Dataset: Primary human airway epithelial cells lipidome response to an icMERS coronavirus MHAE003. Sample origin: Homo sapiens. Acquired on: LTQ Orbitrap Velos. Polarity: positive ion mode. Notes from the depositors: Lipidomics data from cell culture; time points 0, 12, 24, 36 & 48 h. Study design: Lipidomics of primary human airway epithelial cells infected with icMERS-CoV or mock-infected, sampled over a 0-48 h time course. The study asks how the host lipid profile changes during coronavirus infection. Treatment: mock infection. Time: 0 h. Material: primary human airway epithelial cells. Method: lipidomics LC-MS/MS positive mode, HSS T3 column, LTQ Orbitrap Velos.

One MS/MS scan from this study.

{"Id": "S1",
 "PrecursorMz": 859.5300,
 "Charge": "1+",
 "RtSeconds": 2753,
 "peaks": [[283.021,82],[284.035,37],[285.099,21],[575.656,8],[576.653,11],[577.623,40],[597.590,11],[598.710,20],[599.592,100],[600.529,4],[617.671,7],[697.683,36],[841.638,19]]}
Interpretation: Tentative composition C43H81NaO13P+.
